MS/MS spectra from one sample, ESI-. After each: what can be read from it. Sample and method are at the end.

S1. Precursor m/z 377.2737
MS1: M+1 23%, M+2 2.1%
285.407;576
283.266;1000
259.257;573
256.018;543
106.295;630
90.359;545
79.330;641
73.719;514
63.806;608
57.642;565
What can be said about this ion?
Ion formula probably C20H41O4S-. Much of the strong signal is not assigned to this ion. Elutes at 434 s. Energy setting: 30.

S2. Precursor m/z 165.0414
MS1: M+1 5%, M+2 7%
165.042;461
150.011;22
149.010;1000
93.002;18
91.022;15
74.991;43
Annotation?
Candidate ion formulas, none certain: C6H13OS2-, score 0.77. Top candidate: [M-H]- of C6H14OS2. If C6H13OS2-: peaks explained: 149.010 C5H9OS2-, 74.991 C2H3OS-. Elutes at 434 s. Energy setting: 30.

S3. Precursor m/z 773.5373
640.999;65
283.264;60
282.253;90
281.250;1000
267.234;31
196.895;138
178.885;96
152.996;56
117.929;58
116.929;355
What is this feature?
Ion formula probably C42H78O10P-. This ion alone may not settle the call. Confidence 0.89. The spectrum may be mixed. Elutes at 434 s. Energy setting: 30.
Fragment ions: 283.264: C18H35O2-; 281.250: C18H33O2-; 152.996: C3H6O5P-

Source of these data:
Sample origin: Acinetobacter johnsonii
Instrument: Thermo Orbitrap Exploris 120
Study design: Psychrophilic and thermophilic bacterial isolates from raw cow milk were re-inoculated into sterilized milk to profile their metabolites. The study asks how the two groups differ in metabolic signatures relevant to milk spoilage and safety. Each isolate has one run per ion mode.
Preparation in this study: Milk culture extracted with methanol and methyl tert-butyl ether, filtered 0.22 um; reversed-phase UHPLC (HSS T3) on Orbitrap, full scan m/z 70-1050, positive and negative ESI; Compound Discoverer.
Treatment: psychrophilic isolate inoculated, 6.5 C for 10 days
Method: negative ion mode
Material: sterilized milk culture
Strain: isolate F22
Group: psychrophile
Study: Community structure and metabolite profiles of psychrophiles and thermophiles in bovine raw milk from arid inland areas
